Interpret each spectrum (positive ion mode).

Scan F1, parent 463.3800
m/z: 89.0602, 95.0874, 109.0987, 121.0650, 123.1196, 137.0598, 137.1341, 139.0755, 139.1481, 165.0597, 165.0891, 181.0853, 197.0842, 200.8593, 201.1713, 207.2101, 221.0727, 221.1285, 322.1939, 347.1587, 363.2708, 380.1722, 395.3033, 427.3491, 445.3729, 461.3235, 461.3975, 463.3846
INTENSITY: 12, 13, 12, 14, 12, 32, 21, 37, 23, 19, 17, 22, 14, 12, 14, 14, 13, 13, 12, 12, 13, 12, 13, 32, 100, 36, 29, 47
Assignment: Composition C29H51O4+; not identified further. This scan alone may not settle the call. tR 10.4 min.

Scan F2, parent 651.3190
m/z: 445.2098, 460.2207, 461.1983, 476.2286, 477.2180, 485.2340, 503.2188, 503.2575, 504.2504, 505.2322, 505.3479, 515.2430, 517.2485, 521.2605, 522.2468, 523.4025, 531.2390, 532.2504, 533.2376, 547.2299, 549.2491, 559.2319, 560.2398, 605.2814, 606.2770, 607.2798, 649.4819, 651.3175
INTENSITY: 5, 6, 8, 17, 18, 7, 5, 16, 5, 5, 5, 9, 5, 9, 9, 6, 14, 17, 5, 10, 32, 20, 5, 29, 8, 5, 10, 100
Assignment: Best ion formula, uncertain: C38H43N4O6+. tR 10.5 min.
Annotated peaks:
  651.3175 precursor
  607.2798 C37H39N2O6+ loss of CH4N2
  549.2491 C33H33N4O4+
  532.2504 C35H34NO4+
  531.2390 C33H31N4O3+
  522.2468 C28H34N4O6+•
  521.2605 C37H33N2O+
  517.2485 C34H33N2O3+
  505.2322 C29H33N2O6+
  504.2504 C29H34N3O5+
  503.2188 C29H31N2O6+
  477.2180 C31H29N2O3+
  461.1983 C29H25N4O2+
  460.2207 C36H28+•
  445.2098 C22H29N4O6+

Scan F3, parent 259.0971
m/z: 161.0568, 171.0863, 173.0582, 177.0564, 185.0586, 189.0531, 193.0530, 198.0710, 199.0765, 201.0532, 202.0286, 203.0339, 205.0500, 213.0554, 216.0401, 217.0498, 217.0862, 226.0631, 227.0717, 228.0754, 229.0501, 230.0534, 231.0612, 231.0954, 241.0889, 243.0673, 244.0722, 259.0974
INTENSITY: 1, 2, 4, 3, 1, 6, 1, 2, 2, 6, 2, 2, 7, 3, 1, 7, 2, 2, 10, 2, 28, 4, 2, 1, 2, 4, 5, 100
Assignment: Neutral losses: CH4O to 227.0717, C3H6 to 217.0498, C2H6O to 213.0554. No formula scored well. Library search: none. tR 10.6 min.

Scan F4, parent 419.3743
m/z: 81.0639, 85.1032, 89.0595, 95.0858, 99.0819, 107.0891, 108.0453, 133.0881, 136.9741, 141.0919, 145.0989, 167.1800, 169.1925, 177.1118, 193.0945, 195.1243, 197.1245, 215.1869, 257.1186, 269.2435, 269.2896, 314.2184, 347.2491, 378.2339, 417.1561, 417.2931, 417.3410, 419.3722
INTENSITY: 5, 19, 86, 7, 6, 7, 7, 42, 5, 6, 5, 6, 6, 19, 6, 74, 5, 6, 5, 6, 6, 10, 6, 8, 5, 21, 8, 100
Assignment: Best ion formula, uncertain: C24H51O5+. This scan alone may not settle the call. tR 10.6 min.

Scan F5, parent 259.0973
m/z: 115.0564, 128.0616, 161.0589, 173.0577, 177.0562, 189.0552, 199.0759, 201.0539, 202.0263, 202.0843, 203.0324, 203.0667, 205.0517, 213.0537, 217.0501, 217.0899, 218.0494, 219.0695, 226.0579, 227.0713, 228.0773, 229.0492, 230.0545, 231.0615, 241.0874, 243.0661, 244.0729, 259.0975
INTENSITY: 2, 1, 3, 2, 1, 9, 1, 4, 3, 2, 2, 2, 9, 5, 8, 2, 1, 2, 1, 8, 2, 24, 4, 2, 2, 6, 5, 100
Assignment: Ion C15H15O4+, likely [M+H]+ of C15H14O4; structure open. Class: Coumarins and derivatives. tR 10.6 min.
Annotated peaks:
  259.0975 precursor
  244.0729 C14H12O4+•
  243.0661 C14H11O4+ loss of CH4
  229.0492 C13H9O4+ loss of C2H6
  227.0713 C14H11O3+ loss of CH4O
  217.0501 C12H9O4+ loss of C3H6
  202.0263 C11H6O4+•
  201.0539 C12H9O3+ loss of C3H6O
  199.0759 C13H11O2+ loss of C2H4O2
  189.0552 C11H9O3+ loss of C4H6O
Chance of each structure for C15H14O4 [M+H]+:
  Xanthoxyletin, COc1c2c(cc3oc(=O)ccc13)OC(C)(C)C=C2 (0.24)
  5-Methoxyseselin, COc1cc2c(c3oc(=O)ccc13)C=CC(C)(C)O2 (0.07)
  none of these (0.69)

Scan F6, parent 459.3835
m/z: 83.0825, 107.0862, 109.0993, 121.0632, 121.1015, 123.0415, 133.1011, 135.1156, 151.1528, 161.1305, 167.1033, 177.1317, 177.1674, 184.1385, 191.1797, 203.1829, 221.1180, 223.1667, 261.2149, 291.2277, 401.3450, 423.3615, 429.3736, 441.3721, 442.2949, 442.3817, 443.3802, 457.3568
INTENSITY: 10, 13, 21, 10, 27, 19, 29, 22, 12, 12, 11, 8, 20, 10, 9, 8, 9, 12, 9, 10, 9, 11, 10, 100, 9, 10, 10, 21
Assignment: Ion C30H51O3+, likely [M+H]+ of C30H50O3; structure open. tR 10.6 min.
Annotated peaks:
  442.3817 C30H50O2+•
  441.3721 C30H49O2+ loss of H2O
  429.3736 C29H49O2+ loss of CH2O
  423.3615 C30H47O+ loss of 2 H2O
  221.1180 C13H17O3+
  191.1797 C14H23+
  133.1011 C10H13+
  121.1015 C9H13+
  107.0862 C8H11+
Chance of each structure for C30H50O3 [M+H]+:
  Dihydroniloticin, CC(CC(O)C1OC1(C)C)C1CCC2(C)C3=CCC4C(C)(C)C(O)CCC4(C)C3CCC12C (0.31)
  Dammarenolic acid, C=C(C)C1CCC2(C)C(CCC3C(C(C)(O)CCC=C(C)C)CCC32C)C1(C)CCC(=O)O (0.07)
  Urol (pharmaceutical), CC1(C)CC2=C3CCC4C5(C)CCC(O)C(C)(CO)C5CCC4(C)C3(C)CCC2(C)C(O)C1 (0.04)
  none of these (0.58)

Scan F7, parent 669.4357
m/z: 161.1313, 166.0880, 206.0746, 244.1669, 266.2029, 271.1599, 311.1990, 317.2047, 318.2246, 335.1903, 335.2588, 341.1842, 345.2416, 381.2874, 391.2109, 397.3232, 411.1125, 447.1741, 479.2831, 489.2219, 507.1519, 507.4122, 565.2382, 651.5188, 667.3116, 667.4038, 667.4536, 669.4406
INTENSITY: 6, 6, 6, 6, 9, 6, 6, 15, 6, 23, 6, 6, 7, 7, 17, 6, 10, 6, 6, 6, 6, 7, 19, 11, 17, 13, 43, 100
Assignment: Best ion formula, uncertain: C40H61O8+. This scan alone may not settle the call. tR 10.6 min.

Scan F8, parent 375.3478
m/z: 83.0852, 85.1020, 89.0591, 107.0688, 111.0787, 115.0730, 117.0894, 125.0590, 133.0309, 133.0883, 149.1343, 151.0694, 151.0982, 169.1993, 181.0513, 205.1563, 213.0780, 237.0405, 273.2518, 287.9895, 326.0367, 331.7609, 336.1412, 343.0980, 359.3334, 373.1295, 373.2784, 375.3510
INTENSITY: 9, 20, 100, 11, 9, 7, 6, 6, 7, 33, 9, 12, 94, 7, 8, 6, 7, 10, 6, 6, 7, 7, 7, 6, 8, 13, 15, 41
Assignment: Ion C22H47O4+, likely [M+H]+ of C22H46O4; structure open. tR 10.6 min.

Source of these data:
Source: Citrus sinensis
MS platform: maXis 4G
Preparation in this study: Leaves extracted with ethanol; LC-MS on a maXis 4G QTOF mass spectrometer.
Material: leaf
Method: maXis 4G LC-MS
Extract: ethanol
Data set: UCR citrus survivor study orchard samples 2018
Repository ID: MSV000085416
